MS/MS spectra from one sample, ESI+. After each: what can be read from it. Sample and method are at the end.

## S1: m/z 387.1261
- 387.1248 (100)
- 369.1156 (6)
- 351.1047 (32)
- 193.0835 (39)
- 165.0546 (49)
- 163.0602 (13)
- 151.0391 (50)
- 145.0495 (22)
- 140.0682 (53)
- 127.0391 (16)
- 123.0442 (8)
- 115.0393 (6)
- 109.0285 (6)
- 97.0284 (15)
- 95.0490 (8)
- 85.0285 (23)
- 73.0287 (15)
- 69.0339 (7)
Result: Losses from the precursor: H2O to 369.1156, 2 H2O to 351.1047. Small ions: 127.0391 C6H7O3+, 123.0442 C7H7O2+, 115.0393 C5H7O3+, 109.0285 C6H5O2+, 85.0285 C4H5O2+, 73.0287 C3H5O2+, 69.0339 C4H5O+. No confident formula. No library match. Retention time: 1.5 min.

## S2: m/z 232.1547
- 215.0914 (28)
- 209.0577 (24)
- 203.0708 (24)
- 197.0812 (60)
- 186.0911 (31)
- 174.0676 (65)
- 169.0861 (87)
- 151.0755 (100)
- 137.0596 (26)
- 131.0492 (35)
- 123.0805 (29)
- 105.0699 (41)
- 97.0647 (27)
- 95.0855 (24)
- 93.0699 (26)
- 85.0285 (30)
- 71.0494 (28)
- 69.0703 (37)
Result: Best ion formula, uncertain: C11H22NO4+. Estimated probability 0.63. Retention time: 1.5 min.
Peak assignments: 169.0861: C9H13O3+ (C2H9NO lost); 151.0755: C9H11O2+ (C2H11NO2 lost); 123.0805: C8H11O+; 105.0699: C8H9+; 97.0647: C6H9O+; 95.0855: C7H11+; 93.0699: C7H9+; 85.0285: C4H5O2+; 71.0494: C4H7O+; 69.0703: C5H9+

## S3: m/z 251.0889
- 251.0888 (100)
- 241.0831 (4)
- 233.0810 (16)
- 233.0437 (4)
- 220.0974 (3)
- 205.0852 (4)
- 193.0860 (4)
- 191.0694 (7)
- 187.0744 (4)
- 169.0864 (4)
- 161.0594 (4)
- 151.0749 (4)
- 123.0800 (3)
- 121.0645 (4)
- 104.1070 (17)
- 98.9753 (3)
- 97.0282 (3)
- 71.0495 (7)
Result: Composition C11H16NaO5+; not identified further. Another ion of the same compound would help confirm this. Retention time: 1.5 min.

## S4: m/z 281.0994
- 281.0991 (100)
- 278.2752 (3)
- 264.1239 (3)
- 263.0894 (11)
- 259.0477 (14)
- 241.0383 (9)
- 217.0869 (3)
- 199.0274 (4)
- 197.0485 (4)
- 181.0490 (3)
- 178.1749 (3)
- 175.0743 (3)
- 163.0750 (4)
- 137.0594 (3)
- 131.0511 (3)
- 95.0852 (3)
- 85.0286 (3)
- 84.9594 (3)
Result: Best ion formula, uncertain: C12H18NaO6+. This scan alone may not settle the call. Retention time: 1.5 min.

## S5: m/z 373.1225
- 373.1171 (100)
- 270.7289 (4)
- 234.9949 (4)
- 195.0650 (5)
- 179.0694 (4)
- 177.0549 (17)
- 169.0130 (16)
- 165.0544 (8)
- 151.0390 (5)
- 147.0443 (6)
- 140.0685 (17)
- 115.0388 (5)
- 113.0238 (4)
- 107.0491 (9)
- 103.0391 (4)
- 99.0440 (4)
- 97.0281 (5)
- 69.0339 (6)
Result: Small ions: 115.0388 C5H7O3+, 113.0238 C5H5O3+, 103.0391 C4H7O3+, 69.0339 C4H5O+. No confident formula. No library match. Retention time: 1.6 min.

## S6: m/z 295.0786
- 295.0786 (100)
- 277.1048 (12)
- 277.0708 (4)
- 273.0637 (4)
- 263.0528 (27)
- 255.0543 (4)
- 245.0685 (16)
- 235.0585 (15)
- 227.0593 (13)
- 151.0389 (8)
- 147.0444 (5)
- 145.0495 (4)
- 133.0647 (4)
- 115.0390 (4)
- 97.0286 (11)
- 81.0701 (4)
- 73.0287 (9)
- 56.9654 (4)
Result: Best ion formula, uncertain: C12H16NaO7+. Estimated probability 0.88. Retention time: 1.8 min.
Peak assignments: 295.0786: C12H16NaO7+ (precursor); 263.0528: C11H12NaO6+ (CH4O lost); 235.0585: C10H12NaO5+ (C2H4O2 lost); 151.0389: C8H7O3+; 147.0444: C9H7O2+; 145.0495: C6H9O4+; 133.0647: C9H9O+; 115.0390: C5H7O3+; 97.0286: C5H5O2+; 81.0701: C6H9+; 73.0287: C3H5O2+

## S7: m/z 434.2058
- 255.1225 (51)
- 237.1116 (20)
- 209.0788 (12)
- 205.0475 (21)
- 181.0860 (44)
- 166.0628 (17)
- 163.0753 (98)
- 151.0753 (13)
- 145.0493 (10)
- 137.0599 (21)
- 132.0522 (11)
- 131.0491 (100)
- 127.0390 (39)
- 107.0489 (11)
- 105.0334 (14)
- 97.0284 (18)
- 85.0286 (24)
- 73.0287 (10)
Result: Small ions: 97.0284 C5H5O2+, 85.0286 C4H5O2+, 73.0287 C3H5O2+. No confident formula. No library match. Retention time: 1.8 min.

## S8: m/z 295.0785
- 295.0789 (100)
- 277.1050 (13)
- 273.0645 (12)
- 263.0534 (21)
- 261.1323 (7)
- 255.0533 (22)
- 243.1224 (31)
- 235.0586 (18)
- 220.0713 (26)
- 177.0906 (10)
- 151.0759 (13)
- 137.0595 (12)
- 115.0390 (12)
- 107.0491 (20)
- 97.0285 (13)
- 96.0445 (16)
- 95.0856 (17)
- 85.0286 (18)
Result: C12H16NaO7+; most likely C12H16O7 as [M+Na]+. No structure assigned. This scan alone may not settle the call. Estimated probability 0.88. Retention time: 1.9 min.
Peak assignments: 295.0789: C12H16NaO7+ (precursor); 263.0534: C11H12NaO6+ (CH4O lost); 235.0586: C10H12NaO5+ (C2H4O2 lost); 220.0713: C10H13NaO4+•; 177.0906: C11H13O2+; 151.0759: C9H11O2+; 115.0390: C5H7O3+; 107.0491: C7H7O+; 97.0285: C5H5O2+; 95.0856: C7H11+; 85.0286: C4H5O2+

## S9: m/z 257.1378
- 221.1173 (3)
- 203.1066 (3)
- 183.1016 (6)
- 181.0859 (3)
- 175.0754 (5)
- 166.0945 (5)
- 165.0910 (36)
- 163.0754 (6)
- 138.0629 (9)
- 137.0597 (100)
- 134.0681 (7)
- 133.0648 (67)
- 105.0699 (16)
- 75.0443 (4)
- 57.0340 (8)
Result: Tentatively 2-[4-(3-Hydroxypropyl)-2-methoxyphenoxy]-1,3-propanediol, COc1cc(CCCO)ccc1OC(CO)CO (C13H20O5, [M+H]+). Likely class: Phenol ethers. Estimated probability 0.65. Retention time: 2.0 min.
Peak assignments: 183.1016: C10H15O3+ (C3H6O2 lost); 175.0754: C11H11O2+ (C2H10O3 lost); 165.0910: C10H13O2+ (C3H8O3 lost); 163.0754: C10H11O2+ (C3H10O3 lost); 133.0648: C9H9O+; 105.0699: C8H9+; 57.0340: C3H5O+
Chance of each structure for C13H20O5 [M+H]+: 2-[4-(3-Hydroxypropyl)-2-methoxyphenoxy]-1,3-propanediol, COc1cc(CCCO)ccc1OC(CO)CO 0.65; not listed 0.35

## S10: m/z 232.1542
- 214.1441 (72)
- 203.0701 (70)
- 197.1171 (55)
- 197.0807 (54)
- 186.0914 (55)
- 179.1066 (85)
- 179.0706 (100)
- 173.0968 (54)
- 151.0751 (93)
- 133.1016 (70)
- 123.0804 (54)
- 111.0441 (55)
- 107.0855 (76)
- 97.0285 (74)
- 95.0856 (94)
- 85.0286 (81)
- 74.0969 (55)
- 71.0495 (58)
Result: Best ion formula, uncertain: C11H22NO4+. Estimated probability 0.87. Retention time: 2.0 min.
Peak assignments: 214.1441: C11H20NO3+ (H2O lost); 197.1171: C11H17O3+ (H2O + NH3 lost); 179.1066: C11H15O2+ (2 H2O + NH3 lost); 151.0751: C9H11O2+ (C2H11NO2 lost); 133.1016: C10H13+ (CH9NO4 lost); 123.0804: C8H11O+; 111.0441: C6H7O2+; 107.0855: C8H11+; 97.0285: C5H5O2+; 95.0856: C7H11+; 85.0286: C4H5O2+; 71.0495: C4H7O+

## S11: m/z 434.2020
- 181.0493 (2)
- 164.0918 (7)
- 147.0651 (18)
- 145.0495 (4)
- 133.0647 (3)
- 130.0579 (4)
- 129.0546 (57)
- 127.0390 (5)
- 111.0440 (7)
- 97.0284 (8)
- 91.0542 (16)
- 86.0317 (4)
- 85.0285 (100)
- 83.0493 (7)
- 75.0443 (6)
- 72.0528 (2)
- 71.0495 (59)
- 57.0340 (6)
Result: Tentatively CC1OC(OC2C(OCc3ccccc3)OC(CO)C(O)C2O)C(O)C(O)C1O or a related isomer (C19H28O10, [M+NH4]+). Likely class: Organooxygen compounds. Estimated probability 0.52. Retention time: 2.0 min.
Peak assignments: 164.0918: C6H14NO4+; 147.0651: C6H11O4+; 129.0546: C6H9O3+; 127.0390: C6H7O3+; 111.0440: C6H7O2+; 97.0284: C5H5O2+; 91.0542: C7H7+; 85.0285: C4H5O2+; 83.0493: C5H7O+; 75.0443: C3H7O2+; 71.0495: C4H7O+; 57.0340: C3H5O+
Chance of each structure for C19H28O10 [M+NH4]+: hydrangeifolin I, CC1OC(OCC2OC(OCc3ccccc3)C(O)C(O)C2O)C(O)C(O)C1O 0.15; CC1OC(OC2C(OCc3ccccc3)OC(CO)C(O)C2O)C(O)C(O)C1O 0.12; not listed 0.73

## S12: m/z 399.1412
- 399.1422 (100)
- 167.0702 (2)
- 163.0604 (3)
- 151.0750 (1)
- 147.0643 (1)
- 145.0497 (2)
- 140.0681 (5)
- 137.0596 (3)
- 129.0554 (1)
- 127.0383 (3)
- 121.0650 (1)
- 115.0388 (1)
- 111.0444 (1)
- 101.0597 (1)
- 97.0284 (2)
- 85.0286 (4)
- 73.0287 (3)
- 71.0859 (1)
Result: Best ion formula, uncertain: C20H24NaO7+. Estimated probability 0.64. Retention time: 2.2 min.
Peak assignments: 399.1422: C20H24NaO7+ (precursor); 167.0702: C9H11O3+; 163.0604: C6H11O5+; 151.0750: C9H11O2+; 147.0643: C6H11O4+; 145.0497: C6H9O4+; 129.0554: C6H9O3+; 127.0383: C6H7O3+; 121.0650: C8H9O+; 115.0388: C5H7O3+; 111.0444: C6H7O2+; 101.0597: C5H9O2+; 97.0284: C5H5O2+; 85.0286: C4H5O2+; 73.0287: C3H5O2+; 71.0859: C5H11+

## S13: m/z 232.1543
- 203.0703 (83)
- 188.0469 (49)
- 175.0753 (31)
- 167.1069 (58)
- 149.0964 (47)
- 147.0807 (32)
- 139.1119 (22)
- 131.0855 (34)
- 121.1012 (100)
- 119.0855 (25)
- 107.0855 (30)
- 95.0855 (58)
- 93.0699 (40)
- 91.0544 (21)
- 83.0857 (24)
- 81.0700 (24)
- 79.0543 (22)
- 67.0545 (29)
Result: C11H22NO4+; most likely C11H18O4 as [M+NH4]+. No structure assigned. Estimated probability 0.80. Retention time: 2.2 min.
Peak assignments: 167.1069: C10H15O2+ (CH7NO2 lost); 149.0964: C10H13O+ (CH9NO3 lost); 147.0807: C10H11O+ (CH11NO3 lost); 139.1119: C9H15O+ (C2H7NO3 lost); 131.0855: C10H11+; 121.1012: C9H13+; 119.0855: C9H11+; 107.0855: C8H11+; 95.0855: C7H11+; 93.0699: C7H9+; 91.0544: C7H7+; 83.0857: C6H11+; 81.0700: C6H9+; 79.0543: C6H7+; 67.0545: C5H7+

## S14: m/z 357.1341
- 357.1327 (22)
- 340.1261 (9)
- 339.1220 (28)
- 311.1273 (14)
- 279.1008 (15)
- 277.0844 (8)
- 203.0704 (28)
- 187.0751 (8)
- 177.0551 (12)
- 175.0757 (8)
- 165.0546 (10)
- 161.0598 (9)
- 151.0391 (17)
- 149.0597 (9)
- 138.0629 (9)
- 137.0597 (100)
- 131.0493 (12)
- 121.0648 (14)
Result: Best ion formula, uncertain: C20H21O6+. This scan alone may not settle the call. Estimated probability 0.80. Retention time: 2.4 min.
Peak assignments: 357.1327: C20H21O6+ (precursor); 339.1220: C20H19O5+ (H2O lost); 311.1273: C19H19O4+ (CH2O2 lost); 279.1008: C18H15O3+ (C2H6O3 lost); 277.0844: C18H13O3+ (C2H8O3 lost); 203.0704: C12H11O3+; 187.0751: C12H11O2+; 177.0551: C10H9O3+; 175.0757: C11H11O2+; 165.0546: C9H9O3+; 161.0598: C10H9O2+; 151.0391: C8H7O3+; 149.0597: C9H9O2+; 131.0493: C9H7O+; 121.0648: C8H9O+

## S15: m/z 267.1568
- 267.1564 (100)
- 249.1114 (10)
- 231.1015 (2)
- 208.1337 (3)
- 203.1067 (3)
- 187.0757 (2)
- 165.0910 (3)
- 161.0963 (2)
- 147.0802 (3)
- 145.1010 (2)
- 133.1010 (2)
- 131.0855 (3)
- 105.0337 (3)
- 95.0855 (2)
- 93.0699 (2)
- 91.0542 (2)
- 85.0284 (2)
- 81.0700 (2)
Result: C13H24NaO4+; most likely C13H24O4 as [M+Na]+. No structure assigned. Another ion of the same compound would help confirm this. Estimated probability 0.91. Retention time: 2.4 min.
Peak assignments: 267.1564: C13H24NaO4+ (precursor); 165.0910: C10H13O2+; 161.0963: C11H13O+; 147.0802: C10H11O+; 145.1010: C11H13+; 133.1010: C10H13+; 131.0855: C10H11+; 105.0337: C7H5O+; 95.0855: C7H11+; 93.0699: C7H9+; 91.0542: C7H7+; 85.0284: C4H5O2+; 81.0700: C6H9+

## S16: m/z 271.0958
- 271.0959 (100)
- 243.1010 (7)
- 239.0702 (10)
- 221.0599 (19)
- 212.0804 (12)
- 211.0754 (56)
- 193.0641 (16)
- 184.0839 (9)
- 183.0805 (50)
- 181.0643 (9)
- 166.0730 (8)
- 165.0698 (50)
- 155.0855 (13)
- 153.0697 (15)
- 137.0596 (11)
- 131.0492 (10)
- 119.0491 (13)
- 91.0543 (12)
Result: Tentatively COc1cc(C=Cc2ccc(O)c(C=O)c2)ccc1O or a related isomer (C16H14O4, [M+H]+). Likely class: Stilbenes. Estimated probability 0.50. Retention time: 2.4 min.
Peak assignments: 271.0959: C16H15O4+ (precursor); 243.1010: C15H15O3+ (CO lost); 239.0702: C15H11O3+ (CH4O lost); 221.0599: C15H9O2+ (CH6O2 lost); 211.0754: C14H11O2+ (C2H4O2 lost); 193.0641: C14H9O+ (C2H6O3 lost); 183.0805: C13H11O+ (C3H4O3 lost); 181.0643: C13H9O+ (C3H6O3 lost); 165.0698: C13H9+; 155.0855: C12H11+; 153.0697: C12H9+; 131.0492: C9H7O+; 119.0491: C8H7O+; 91.0543: C7H7+
Chance of each structure for C16H14O4 [M+H]+: COc1cc(C=Cc2ccc(O)c(C=O)c2)ccc1O 0.12; COc1cc(C=Cc2ccc(O)cc2)cc(C=O)c1O (in silico) 0.05; not listed 0.83

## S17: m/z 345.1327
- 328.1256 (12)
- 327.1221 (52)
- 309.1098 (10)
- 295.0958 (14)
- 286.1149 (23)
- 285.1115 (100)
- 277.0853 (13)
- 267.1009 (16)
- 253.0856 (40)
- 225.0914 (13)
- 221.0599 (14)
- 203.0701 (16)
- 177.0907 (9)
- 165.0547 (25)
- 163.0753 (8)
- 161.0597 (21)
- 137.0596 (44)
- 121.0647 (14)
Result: C19H21O6+; most likely C19H20O6 as [M+H]+. No structure assigned. Estimated probability 0.74. Retention time: 2.5 min.
Peak assignments: 327.1221: C19H19O5+ (H2O lost); 295.0958: C18H15O4+ (CH6O2 lost); 285.1115: C17H17O4+ (C2H4O2 lost); 277.0853: C18H13O3+ (CH8O3 lost); 267.1009: C17H15O3+ (C2H6O3 lost); 253.0856: C16H13O3+ (C3H8O3 lost); 225.0914: C15H13O2+; 203.0701: C12H11O3+; 177.0907: C11H13O2+; 165.0547: C9H9O3+; 163.0753: C10H11O2+; 161.0597: C10H9O2+; 121.0647: C8H9O+

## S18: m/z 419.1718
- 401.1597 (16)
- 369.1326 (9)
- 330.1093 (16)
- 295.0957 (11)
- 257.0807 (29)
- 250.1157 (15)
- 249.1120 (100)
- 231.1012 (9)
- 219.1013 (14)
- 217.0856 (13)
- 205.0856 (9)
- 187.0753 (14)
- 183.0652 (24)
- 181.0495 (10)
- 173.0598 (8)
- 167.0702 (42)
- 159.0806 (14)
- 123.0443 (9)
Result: C22H27O8+; most likely C22H26O8 as [M+H]+. No structure assigned. Estimated probability 0.78. Retention time: 2.6 min.
Peak assignments: 401.1597: C22H25O7+ (H2O lost); 369.1326: C21H21O6+ (CH6O2 lost); 330.1093: C18H18O6+•; 257.0807: C15H13O4+; 249.1120: C14H17O4+; 231.1012: C14H15O3+; 219.1013: C13H15O3+; 217.0856: C13H13O3+; 205.0856: C12H13O3+; 187.0753: C12H11O2+; 183.0652: C9H11O4+; 181.0495: C9H9O4+; 173.0598: C11H9O2+; 167.0702: C9H11O3+; 159.0806: C11H11O+; 123.0443: C7H7O2+
Chance of each structure for C22H26O8 [M+H]+: syringaresinol, COc1cc(C2OCC3C(c4cc(OC)c(O)c(OC)c4)OCC23)cc(OC)c1O 0.08; COc1cc2c(c(OC)c1O)C1c3c(cc(OC)c(O)c3OC)OCC(C2)C1CO 0.06; not listed 0.86

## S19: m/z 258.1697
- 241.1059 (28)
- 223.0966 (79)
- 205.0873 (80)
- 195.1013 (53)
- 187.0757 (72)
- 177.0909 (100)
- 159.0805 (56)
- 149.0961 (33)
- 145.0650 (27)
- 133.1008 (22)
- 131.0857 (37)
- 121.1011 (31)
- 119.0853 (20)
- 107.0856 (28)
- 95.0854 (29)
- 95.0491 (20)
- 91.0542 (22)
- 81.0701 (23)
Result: C13H24NO4+; most likely C13H20O4 as [M+NH4]+. No structure assigned. Estimated probability 0.76. Retention time: 2.6 min.
Peak assignments: 195.1013: C11H15O3+ (C2H9NO lost); 177.0909: C11H13O2+ (C2H11NO2 lost); 159.0805: C11H11O+ (C2H13NO3 lost); 149.0961: C10H13O+; 145.0650: C10H9O+; 133.1008: C10H13+; 131.0857: C10H11+; 121.1011: C9H13+; 119.0853: C9H11+; 107.0856: C8H11+; 95.0854: C7H11+; 95.0491: C6H7O+; 91.0542: C7H7+; 81.0701: C6H9+

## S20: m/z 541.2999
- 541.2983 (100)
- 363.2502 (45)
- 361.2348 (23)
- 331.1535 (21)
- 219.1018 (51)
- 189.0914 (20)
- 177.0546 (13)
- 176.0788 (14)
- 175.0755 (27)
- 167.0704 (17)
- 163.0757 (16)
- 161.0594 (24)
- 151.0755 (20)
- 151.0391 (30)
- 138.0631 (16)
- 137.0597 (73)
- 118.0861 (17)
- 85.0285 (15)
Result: Small ions: 118.0861 C5H12NO2+, 85.0285 C4H5O2+. No confident formula. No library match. Retention time: 2.6 min.

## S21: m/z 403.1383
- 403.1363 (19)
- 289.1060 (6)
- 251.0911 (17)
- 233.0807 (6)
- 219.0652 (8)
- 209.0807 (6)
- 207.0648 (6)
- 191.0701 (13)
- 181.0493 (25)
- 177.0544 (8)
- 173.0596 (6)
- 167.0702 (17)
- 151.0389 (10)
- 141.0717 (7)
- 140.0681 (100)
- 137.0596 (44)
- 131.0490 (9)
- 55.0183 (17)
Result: C21H23O8+; most likely C21H22O8 as [M+H]+. No structure assigned. Estimated probability 0.77. Retention time: 2.6 min.
Peak assignments: 403.1363: C21H23O8+ (precursor); 289.1060: C16H17O5+; 251.0911: C13H15O5+; 233.0807: C13H13O4+; 219.0652: C12H11O4+; 209.0807: C11H13O4+; 207.0648: C11H11O4+; 191.0701: C11H11O3+; 181.0493: C9H9O4+; 177.0544: C10H9O3+; 173.0596: C11H9O2+; 167.0702: C9H11O3+; 151.0389: C8H7O3+; 131.0490: C9H7O+; 55.0183: C3H3O+
Chance of each structure for C21H22O8 [M+H]+: Graminone B, COc1cc(O)cc(C2OCC3C(c4cc(O)c(OC)c(OC)c4)OC(=O)C23)c1 0.09; COc1cc(C2OCC3C(c4cc(OC)c(O)c(OC)c4)OC(=O)C23)ccc1O 0.08; not listed 0.83

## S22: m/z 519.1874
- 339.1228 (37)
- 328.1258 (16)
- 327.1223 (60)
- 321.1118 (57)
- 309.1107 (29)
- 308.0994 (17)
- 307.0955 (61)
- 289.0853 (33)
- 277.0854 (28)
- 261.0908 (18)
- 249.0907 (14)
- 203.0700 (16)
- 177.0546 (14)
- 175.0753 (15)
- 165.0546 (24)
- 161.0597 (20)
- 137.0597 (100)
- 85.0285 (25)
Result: Tentatively COc1cc(C2Oc3c(OC)cc(C=CC=O)cc3C2COC2OC(CO)C(O)C(O)C2O)ccc1O or a related isomer (C26H30O11, [M+H]+). Likely class: 2-arylbenzofuran flavonoids. Estimated probability 0.51. Retention time: 2.7 min.
Peak assignments: 339.1228: C20H19O5+; 327.1223: C19H19O5+; 321.1118: C20H17O4+; 309.1107: C19H17O4+; 307.0955: C19H15O4+; 277.0854: C18H13O3+; 261.0908: C18H13O2+; 249.0907: C17H13O2+; 203.0700: C12H11O3+; 177.0546: C10H9O3+; 175.0753: C11H11O2+; 165.0546: C9H9O3+; 161.0597: C10H9O2+; 85.0285: C4H5O2+
Chance of each structure for C26H30O11 [M+H]+: COc1cc(C2Oc3c(OC)cc(C=CC=O)cc3C2COC2OC(CO)C(O)C(O)C2O)ccc1O 0.20; not listed 0.80

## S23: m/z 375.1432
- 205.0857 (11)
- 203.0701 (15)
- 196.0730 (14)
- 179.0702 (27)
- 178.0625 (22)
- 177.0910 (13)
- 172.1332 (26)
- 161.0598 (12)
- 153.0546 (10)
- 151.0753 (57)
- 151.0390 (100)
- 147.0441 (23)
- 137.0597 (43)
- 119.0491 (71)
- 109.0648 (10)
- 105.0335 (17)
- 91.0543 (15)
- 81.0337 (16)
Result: C20H23O7+; most likely C20H22O7 as [M+H]+. No structure assigned. Estimated probability 0.86. Retention time: 2.9 min.
Peak assignments: 205.0857: C12H13O3+; 203.0701: C12H11O3+; 196.0730: C10H12O4+•; 179.0702: C10H11O3+; 178.0625: C10H10O3+•; 177.0910: C11H13O2+; 161.0598: C10H9O2+; 153.0546: C8H9O3+; 151.0753: C9H11O2+; 151.0390: C8H7O3+; 147.0441: C9H7O2+; 119.0491: C8H7O+; 109.0648: C7H9O+; 105.0335: C7H5O+; 91.0543: C7H7+; 81.0337: C5H5O+

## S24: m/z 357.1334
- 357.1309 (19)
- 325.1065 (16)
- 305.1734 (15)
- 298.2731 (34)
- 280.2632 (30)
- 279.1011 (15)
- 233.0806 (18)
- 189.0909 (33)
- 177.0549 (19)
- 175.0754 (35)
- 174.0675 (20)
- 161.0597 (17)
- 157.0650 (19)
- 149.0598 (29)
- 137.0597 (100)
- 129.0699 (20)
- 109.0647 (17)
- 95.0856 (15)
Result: C20H21O6+; most likely C20H20O6 as [M+H]+. No structure assigned. Estimated probability 0.85. Retention time: 3.1 min.
Peak assignments: 357.1309: C20H21O6+ (precursor); 325.1065: C19H17O5+ (CH4O lost); 279.1011: C18H15O3+ (C2H6O3 lost); 233.0806: C13H13O4+; 189.0909: C12H13O2+; 177.0549: C10H9O3+; 175.0754: C11H11O2+; 174.0675: C11H10O2+•; 161.0597: C10H9O2+; 157.0650: C11H9O+; 149.0598: C9H9O2+; 129.0699: C10H9+; 109.0647: C7H9O+; 95.0856: C7H11+
Chance of each structure: Conidendrin, COc1cc(C2c3cc(O)c(OC)cc3CC3C(=O)OCC32)ccc1O as [M+H]+ 0.30; Nortrachelogenin, COc1cc(CC2COC(=O)C2(O)Cc2ccc(O)c(OC)c2)ccc1O as [M+H-H2O]+ 0.30; 3,4-bis[(4-hydroxy-3-methoxyphenyl)methyl]-2H-furan-5-one, COc1cc(CC2=C(Cc3ccc(O)c(OC)c3)C(=O)OC2)ccc1O as [M+H]+ 0.15; not listed 0.25

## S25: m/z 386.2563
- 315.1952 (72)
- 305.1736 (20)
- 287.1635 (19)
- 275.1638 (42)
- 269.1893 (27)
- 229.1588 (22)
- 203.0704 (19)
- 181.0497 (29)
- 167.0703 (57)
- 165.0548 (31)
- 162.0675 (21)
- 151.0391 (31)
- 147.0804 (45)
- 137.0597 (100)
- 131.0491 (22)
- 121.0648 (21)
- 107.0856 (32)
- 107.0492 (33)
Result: C20H36NO6+; most likely C20H32O6 as [M+NH4]+. No structure assigned. Estimated probability 0.74. Retention time: 3.1 min.
Peak assignments: 315.1952: C20H27O3+ (H9NO3 lost); 305.1736: C18H25O4+ (C2H11NO2 lost); 287.1635: C18H23O3+ (C2H13NO3 lost); 275.1638: C17H23O3+; 269.1893: C19H25O+; 203.0704: C12H11O3+; 181.0497: C9H9O4+; 167.0703: C9H11O3+; 165.0548: C9H9O3+; 162.0675: C10H10O2+•; 151.0391: C8H7O3+; 147.0804: C10H11O+; 131.0491: C9H7O+; 121.0648: C8H9O+; 107.0856: C8H11+; 107.0492: C7H7O+

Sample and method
Organism or sample type: Mus musculus
MS platform: Q Exactive
Study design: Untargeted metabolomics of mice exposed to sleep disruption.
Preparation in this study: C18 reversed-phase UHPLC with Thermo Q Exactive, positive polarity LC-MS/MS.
Treatment: sleep disruption (group not specified)
Method: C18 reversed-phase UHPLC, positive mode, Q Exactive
Strain: C57BL/6N
Dataset: ONR MouseStudy
